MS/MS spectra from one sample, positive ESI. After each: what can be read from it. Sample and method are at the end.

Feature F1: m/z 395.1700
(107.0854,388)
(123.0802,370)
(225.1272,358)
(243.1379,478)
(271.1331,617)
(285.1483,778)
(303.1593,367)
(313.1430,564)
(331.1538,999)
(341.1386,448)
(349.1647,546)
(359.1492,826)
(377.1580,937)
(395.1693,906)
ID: Likely formula C20H26O8 ([M+H]+, ion C20H27O8+). RT = 363 s.
Fragment ions: 107.0854: C8H11+ | 123.0802: C8H11O+ | 225.1272: C16H17O+ | 243.1379: C16H19O2+ | 271.1331: C17H19O3+ | 285.1483: C18H21O3+ | 303.1593: C18H23O4+ | 313.1430: C19H21O4+ | 331.1538: C19H23O5+ | 341.1386: C20H21O5+ | 349.1647: C19H25O6+ | 359.1492: C20H23O6+ | 395.1693: C20H27O8+ (precursor)

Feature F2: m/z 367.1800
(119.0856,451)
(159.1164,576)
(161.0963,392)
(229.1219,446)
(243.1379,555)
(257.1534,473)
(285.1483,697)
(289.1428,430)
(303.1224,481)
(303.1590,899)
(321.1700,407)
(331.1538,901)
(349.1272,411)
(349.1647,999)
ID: Reads as calcium adduct ion (CaC18H31O5+). RT = 363 s

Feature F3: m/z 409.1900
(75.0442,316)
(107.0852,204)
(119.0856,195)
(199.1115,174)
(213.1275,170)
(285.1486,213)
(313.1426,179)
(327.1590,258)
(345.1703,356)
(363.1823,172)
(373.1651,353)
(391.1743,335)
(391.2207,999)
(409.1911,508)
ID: Reads as calcium adduct ion (CaC15H34N4O4Cl+). RT = 378 s

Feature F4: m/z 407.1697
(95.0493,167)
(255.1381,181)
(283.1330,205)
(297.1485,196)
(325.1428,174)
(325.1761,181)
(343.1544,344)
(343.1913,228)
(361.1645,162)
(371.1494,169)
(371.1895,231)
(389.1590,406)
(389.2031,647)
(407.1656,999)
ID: Neutral losses: H2O to 389.1590, 2 H2O to 371.1494, CH2O2 to 361.1645, CH2O2 + H2O to 343.1544. Low-mass fragments fit 95.0493 C6H7O+. RT = 379 s

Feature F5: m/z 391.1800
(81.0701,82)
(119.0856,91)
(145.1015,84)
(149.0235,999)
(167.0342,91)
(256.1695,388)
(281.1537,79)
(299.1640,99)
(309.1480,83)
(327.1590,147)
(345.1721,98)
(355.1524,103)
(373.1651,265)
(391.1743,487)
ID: Reads as calcium adduct ion (CaC17H34NO4Cl+). RT = 381 s

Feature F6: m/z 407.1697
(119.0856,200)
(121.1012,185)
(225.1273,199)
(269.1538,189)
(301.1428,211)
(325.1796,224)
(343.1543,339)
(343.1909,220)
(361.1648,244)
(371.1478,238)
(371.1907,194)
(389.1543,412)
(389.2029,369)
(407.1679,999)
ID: Likely formula C21H26O8 ([M+H]+, ion C21H27O8+). RT = 385 s.
Fragment ions: 119.0856: C9H11+ | 121.1012: C9H13+ | 225.1273: C16H17O+ | 269.1538: C18H21O2+ | 301.1428: C18H21O4+ | 343.1543: C20H23O5+ | 361.1648: C20H25O6+ | 371.1478: C21H23O6+ | 407.1679: C21H27O8+ (precursor)

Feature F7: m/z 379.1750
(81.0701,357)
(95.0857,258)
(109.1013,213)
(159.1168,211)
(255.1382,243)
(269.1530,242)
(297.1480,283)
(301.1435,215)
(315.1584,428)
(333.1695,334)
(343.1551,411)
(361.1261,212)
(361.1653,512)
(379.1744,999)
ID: Likely formula C20H26O7 ([M+H]+, ion C20H27O7+). RT = 386 s.
Fragment ions: 81.0701: C6H9+ | 95.0857: C7H11+ | 109.1013: C8H13+ | 159.1168: C12H15+ | 255.1382: C17H19O2+ | 269.1530: C18H21O2+ | 297.1480: C19H21O3+ | 301.1435: C18H21O4+ | 315.1584: C19H23O4+ | 333.1695: C19H25O5+ | 343.1551: C20H23O5+ | 361.1653: C20H25O6+ | 379.1744: C20H27O7+ (precursor)

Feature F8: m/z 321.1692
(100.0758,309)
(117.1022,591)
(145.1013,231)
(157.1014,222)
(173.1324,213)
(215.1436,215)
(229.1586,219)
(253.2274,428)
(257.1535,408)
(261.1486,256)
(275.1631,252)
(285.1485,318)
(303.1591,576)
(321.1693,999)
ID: Likely formula C18H24O5 ([M+H]+, ion C18H25O5+). RT = 390 s.
Fragment ions: 157.1014: C12H13+ | 173.1324: C13H17+ | 215.1436: C15H19O+ | 229.1586: C16H21O+ | 257.1535: C17H21O2+ | 261.1486: C16H21O3+ | 285.1485: C18H21O3+ | 303.1591: C18H23O4+ | 321.1693: C18H25O5+ (precursor)

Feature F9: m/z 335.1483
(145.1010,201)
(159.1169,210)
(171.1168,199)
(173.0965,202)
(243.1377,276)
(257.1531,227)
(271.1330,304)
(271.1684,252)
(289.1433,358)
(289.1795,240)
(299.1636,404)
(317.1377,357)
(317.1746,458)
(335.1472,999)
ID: Composition C18H23O6+; not identified further. RT = 398 s.
Fragment ions: 159.1169: C12H15+ | 171.1168: C13H15+ | 173.0965: C12H13O+ | 243.1377: C16H19O2+ | 257.1531: C17H21O2+ | 271.1330: C17H19O3+ | 289.1433: C17H21O4+ | 317.1377: C18H21O5+ | 335.1472: C18H23O6+ (precursor)

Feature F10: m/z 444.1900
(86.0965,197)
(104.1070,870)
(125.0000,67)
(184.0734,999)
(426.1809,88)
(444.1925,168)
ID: Low-mass fragments fit 104.1070 C5H14NO+, 86.0965 C5H12N+. Ranked ion formulas (unconfirmed): C17H36NO8P2+ (score 0.46, explains 93%). RT = 402 s

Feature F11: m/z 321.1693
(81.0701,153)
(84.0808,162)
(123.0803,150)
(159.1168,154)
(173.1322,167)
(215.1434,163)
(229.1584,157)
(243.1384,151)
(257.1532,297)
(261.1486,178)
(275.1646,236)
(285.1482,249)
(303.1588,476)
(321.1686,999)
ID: Neutral losses: H2O to 303.1588, 2 H2O to 285.1482, CH2O2 to 275.1646, CH2O2 + H2O to 257.1532. Low-mass fragments fit 173.1322 C13H17+, 159.1168 C12H15+, 123.0803 C8H11O+, 84.0808 C5H10N+, 81.0701 C6H9+. RT = 405 s

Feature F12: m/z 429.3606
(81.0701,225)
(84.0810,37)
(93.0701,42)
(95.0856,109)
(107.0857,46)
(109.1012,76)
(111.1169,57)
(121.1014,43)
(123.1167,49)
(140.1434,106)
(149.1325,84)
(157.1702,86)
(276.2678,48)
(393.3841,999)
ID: Neutral losses: HCl to 393.3841. Low-mass fragments fit 157.1702 C9H21N2+, 149.1325 C11H17+, 140.1434 C9H18N+, 111.1169 C8H15+, 109.1012 C8H13+, 95.0856 C7H11+, 81.0701 C6H9+. RT = 456 s

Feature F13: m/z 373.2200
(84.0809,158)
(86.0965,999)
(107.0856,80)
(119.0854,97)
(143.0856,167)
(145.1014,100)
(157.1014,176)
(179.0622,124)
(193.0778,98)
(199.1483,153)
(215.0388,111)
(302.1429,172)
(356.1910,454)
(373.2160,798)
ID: Low-mass fragments fit 157.1014 C12H13+, 143.0856 C11H11+, 119.0854 C9H11+, 107.0856 C8H11+, 86.0965 C5H12N+, 84.0809 C5H10N+. RT = 463 s

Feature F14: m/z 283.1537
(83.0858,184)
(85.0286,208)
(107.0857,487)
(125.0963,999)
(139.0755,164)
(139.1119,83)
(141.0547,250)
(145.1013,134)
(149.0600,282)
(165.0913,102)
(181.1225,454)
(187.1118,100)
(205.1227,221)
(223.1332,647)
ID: Likely formula C15H22O5 ([M+H]+, ion C15H23O5+). RT = 473 s.
Fragment ions: 83.0858: C6H11+ | 85.0286: C4H5O2+ | 107.0857: C8H11+ | 125.0963: C8H13O+ | 139.0755: C8H11O2+ | 139.1119: C9H15O+ | 141.0547: C7H9O3+ | 149.0600: C9H9O2+ | 165.0913: C10H13O2+ | 181.1225: C11H17O2+ | 187.1118: C13H15O+ | 205.1227: C13H17O2+ | 223.1332: C13H19O3+

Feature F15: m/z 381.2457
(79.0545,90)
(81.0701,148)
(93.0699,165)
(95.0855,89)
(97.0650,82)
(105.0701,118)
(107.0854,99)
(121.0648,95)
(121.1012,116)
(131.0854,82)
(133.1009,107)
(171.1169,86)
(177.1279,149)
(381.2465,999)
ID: Ranked ion formulas (unconfirmed): C22H37O3S+ (score 0.56, explains 100%). Assuming C22H37O3S+: peaks explained: 177.1279 C12H17O+, 171.1169 C13H15+, 131.0854 C10H11+, 121.1012 C9H13+, 121.0648 C8H9O+, 107.0854 C8H11+, 105.0701 C8H9+, 97.0650 C6H9O+, 95.0855 C7H11+, 93.0699 C7H9+, 81.0701 C6H9+, 79.0545 C6H7+. RT = 493 s

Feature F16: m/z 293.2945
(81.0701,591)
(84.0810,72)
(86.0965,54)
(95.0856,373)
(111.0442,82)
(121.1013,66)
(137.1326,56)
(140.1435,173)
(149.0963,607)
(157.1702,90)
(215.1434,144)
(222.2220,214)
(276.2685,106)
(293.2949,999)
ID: Likely formula C19H36N2 ([M+H]+, ion C19H37N2+). This scan alone may not settle the call. RT = 497 s.
Fragment ions: 81.0701: C6H9+ | 84.0810: C5H10N+ | 86.0965: C5H12N+ | 95.0856: C7H11+ | 121.1013: C9H13+ | 137.1326: C10H17+ | 140.1435: C9H18N+ | 157.1702: C9H21N2+ | 222.2220: C15H28N+ | 276.2685: C19H34N+ | 293.2949: C19H37N2+ (precursor)

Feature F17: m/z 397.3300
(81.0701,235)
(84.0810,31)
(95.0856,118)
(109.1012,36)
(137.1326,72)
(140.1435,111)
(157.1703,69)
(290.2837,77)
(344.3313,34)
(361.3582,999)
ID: Low-mass fragments fit 157.1703 C9H21N2+, 140.1435 C9H18N+, 137.1326 C10H17+, 95.0856 C7H11+, 81.0701 C6H9+. RT = 499 s

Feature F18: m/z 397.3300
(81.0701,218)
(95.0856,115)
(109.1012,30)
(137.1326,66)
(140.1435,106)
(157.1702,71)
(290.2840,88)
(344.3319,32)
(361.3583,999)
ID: Low-mass fragments fit 157.1702 C9H21N2+, 140.1435 C9H18N+, 137.1326 C10H17+, 95.0856 C7H11+, 81.0701 C6H9+. RT = 504 s

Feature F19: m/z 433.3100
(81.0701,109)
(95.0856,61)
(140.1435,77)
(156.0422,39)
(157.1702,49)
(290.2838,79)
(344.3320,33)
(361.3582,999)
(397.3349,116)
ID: Low-mass fragments fit 140.1435 C9H18N+, 95.0856 C7H11+, 81.0701 C6H9+. RT = 508 s

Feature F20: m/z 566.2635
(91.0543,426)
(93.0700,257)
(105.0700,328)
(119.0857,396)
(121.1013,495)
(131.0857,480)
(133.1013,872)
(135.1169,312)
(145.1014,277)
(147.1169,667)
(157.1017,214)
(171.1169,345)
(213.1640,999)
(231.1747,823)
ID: A weak lead: SQMG 16:4, C25H40O11S, [M+NH4]+. RT = 510 s.
Fragment ions: 91.0543: C7H7+ | 93.0700: C7H9+ | 105.0700: C8H9+ | 119.0857: C9H11+ | 121.1013: C9H13+ | 131.0857: C10H11+ | 135.1169: C10H15+ | 147.1169: C11H15+ | 157.1017: C12H13+ | 171.1169: C13H15+ | 213.1640: C16H21+ | 231.1747: C16H23O+

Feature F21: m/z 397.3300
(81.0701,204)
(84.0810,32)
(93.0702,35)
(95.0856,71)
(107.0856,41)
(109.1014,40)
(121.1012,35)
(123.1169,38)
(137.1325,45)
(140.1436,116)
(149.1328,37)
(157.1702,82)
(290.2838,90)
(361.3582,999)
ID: Low-mass fragments fit 157.1702 C9H21N2+, 140.1436 C9H18N+, 95.0856 C7H11+, 81.0701 C6H9+. RT = 518 s

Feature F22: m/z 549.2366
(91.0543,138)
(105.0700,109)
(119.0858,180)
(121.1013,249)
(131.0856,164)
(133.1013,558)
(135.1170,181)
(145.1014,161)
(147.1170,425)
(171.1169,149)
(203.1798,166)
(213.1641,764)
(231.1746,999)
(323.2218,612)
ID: A weak lead: SQMG 16:4, C25H40O11S, [M+H]+. RT = 519 s.
Fragment ions: 91.0543: C7H7+ | 105.0700: C8H9+ | 119.0858: C9H11+ | 121.1013: C9H13+ | 131.0856: C10H11+ | 135.1170: C10H15+ | 147.1170: C11H15+ | 171.1169: C13H15+ | 203.1798: C15H23+ | 213.1641: C16H21+ | 231.1746: C16H23O+ | 323.2218: C19H31O4+

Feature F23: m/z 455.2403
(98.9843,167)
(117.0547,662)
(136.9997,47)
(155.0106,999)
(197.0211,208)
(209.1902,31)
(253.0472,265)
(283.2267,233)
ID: Likely the lipid LPG 14:1 (C20H39O9P, [M+H]+). RT = 529 s.
Fragment ions: 98.9843: H4O4P+ | 117.0547: C5H9O3+ | 136.9997: C3H6O4P+ | 155.0106: C3H8O5P+ | 197.0211: C5H10O6P+ | 253.0472: C8H14O7P+ | 283.2267: C17H31O3+

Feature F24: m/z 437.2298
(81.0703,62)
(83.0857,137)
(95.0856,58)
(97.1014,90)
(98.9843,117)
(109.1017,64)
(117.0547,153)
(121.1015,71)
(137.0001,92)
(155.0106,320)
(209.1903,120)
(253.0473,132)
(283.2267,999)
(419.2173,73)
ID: Ion formula probably C20H38O8P+. RT = 530 s.
Fragment ions: 81.0703: C6H9+ | 83.0857: C6H11+ | 95.0856: C7H11+ | 97.1014: C7H13+ | 98.9843: H4O4P+ | 109.1017: C8H13+ | 117.0547: C5H9O3+ | 121.1015: C9H13+ | 137.0001: C3H6O4P+ | 155.0106: C3H8O5P+ | 209.1903: C14H25O+ | 253.0473: C8H14O7P+ | 283.2267: C17H31O3+

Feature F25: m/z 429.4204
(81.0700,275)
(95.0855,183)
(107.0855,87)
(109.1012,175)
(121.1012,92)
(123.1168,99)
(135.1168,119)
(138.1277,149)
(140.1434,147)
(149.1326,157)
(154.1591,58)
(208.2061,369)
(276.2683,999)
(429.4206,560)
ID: Tentatively CC(C)=CCNCCCCN(CC=C(C)C)CC1C(C)=CCC2C(C)(C)CCCC12C or a related isomer (C29H52N2, [M+H]+). RT = 532 s.
Fragment ions: 81.0700: C6H9+ | 95.0855: C7H11+ | 107.0855: C8H11+ | 109.1012: C8H13+ | 121.1012: C9H13+ | 123.1168: C9H15+ | 135.1168: C10H15+ | 138.1277: C9H16N+ | 140.1434: C9H18N+ | 149.1326: C11H17+ | 154.1591: C10H20N+ | 208.2061: C14H26N+ | 276.2683: C19H34N+ | 429.4206: C29H53N2+ (precursor)
Possible structures for C29H52N2 [M+H]+ (probability): CC(C)=CCNCCCCN(CC=C(C)C)CC1C(C)=CCC2C(C)(C)CCCC12C (0.19) | CC(C)=CCCC(C)=CCCC(C)=CCNCCCCNCC=C(C)CCC=C(C)C (in silico) (0.10) | none of these (0.71)

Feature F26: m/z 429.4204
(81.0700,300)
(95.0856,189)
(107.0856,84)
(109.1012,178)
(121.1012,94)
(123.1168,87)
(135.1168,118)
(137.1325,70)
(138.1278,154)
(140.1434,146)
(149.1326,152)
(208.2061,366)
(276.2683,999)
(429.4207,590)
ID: Tentatively CC(C)=CCNCCCCN(CC=C(C)C)CC1C(C)=CCC2C(C)(C)CCCC12C or a related isomer (C29H52N2, [M+H]+). RT = 537 s.
Fragment ions: 81.0700: C6H9+ | 95.0856: C7H11+ | 107.0856: C8H11+ | 109.1012: C8H13+ | 121.1012: C9H13+ | 123.1168: C9H15+ | 135.1168: C10H15+ | 137.1325: C10H17+ | 138.1278: C9H16N+ | 140.1434: C9H18N+ | 149.1326: C11H17+ | 208.2061: C14H26N+ | 276.2683: C19H34N+ | 429.4207: C29H53N2+ (precursor)
Possible structures for C29H52N2 [M+H]+ (probability): CC(C)=CCNCCCCN(CC=C(C)C)CC1C(C)=CCC2C(C)(C)CCCC12C (0.19) | CC(C)=CCCC(C)=CCCC(C)=CCNCCCCNCC=C(C)CCC=C(C)C (in silico) (0.10) | none of these (0.71)

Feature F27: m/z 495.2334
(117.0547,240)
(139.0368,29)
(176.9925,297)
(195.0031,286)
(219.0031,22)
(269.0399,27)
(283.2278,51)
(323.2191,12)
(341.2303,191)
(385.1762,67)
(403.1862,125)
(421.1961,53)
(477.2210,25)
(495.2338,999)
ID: A weak lead: LPG 14:0;O, C20H41O10P, [M+Na]+. This scan alone may not settle the call. RT = 538 s.
Fragment ions: 117.0547: C5H9O3+ | 139.0368: C5H8NaO3+ | 176.9925: C3H7NaO5P+ | 195.0031: C3H9NaO6P+ | 219.0031: C5H9NaO6P+ | 269.0399: C6H15NaO8P+ | 283.2278: C17H31O3+ | 323.2191: C17H32NaO4+ | 341.2303: C17H34NaO5+ | 403.1862: C17H33NaO7P+ | 421.1961: C17H35NaO8P+ | 477.2210: C20H39NaO9P+ | 495.2338: C20H41NaO10P+ (precursor)

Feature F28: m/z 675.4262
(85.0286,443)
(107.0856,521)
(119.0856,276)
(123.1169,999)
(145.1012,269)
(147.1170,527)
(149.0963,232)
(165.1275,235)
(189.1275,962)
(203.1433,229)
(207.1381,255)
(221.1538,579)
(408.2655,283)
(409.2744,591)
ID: Low-mass fragments fit 165.1275 C11H17O+, 149.0963 C10H13O+, 147.1170 C11H15+, 123.1169 C9H15+, 119.0856 C9H11+, 107.0856 C8H11+, 85.0286 C4H5O2+. Ranked ion formulas (unconfirmed): C42H59O7+ (score 0.38, explains 100%). RT = 540 s

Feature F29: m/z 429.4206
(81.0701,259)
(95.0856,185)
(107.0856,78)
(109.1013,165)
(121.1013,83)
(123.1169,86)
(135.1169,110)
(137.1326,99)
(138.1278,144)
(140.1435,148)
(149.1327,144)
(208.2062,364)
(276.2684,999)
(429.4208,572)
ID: Tentatively CC(C)=CCNCCCCN(CC=C(C)C)CC1C(C)=CCC2C(C)(C)CCCC12C or a related isomer (C29H52N2, [M+H]+). RT = 542 s.
Fragment ions: 81.0701: C6H9+ | 95.0856: C7H11+ | 107.0856: C8H11+ | 109.1013: C8H13+ | 121.1013: C9H13+ | 123.1169: C9H15+ | 135.1169: C10H15+ | 137.1326: C10H17+ | 138.1278: C9H16N+ | 140.1435: C9H18N+ | 149.1327: C11H17+ | 208.2062: C14H26N+ | 276.2684: C19H34N+ | 429.4208: C29H53N2+ (precursor)
Possible structures for C29H52N2 [M+H]+ (probability): CC(C)=CCNCCCCN(CC=C(C)C)CC1C(C)=CCC2C(C)(C)CCCC12C (0.19) | CC(C)=CCCC(C)=CCCC(C)=CCNCCCCNCC=C(C)CCC=C(C)C (in silico) (0.10) | none of these (0.71)

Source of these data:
Source given for the study: environmental samples
MS platform: Q Exactive
Preparation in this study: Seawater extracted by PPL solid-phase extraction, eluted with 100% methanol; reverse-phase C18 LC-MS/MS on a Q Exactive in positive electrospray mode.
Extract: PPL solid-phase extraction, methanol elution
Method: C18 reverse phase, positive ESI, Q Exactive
Latitude and longitude as deposited: 34.85 N, 121.57 W
Material: seawater dissolved organic matter
Data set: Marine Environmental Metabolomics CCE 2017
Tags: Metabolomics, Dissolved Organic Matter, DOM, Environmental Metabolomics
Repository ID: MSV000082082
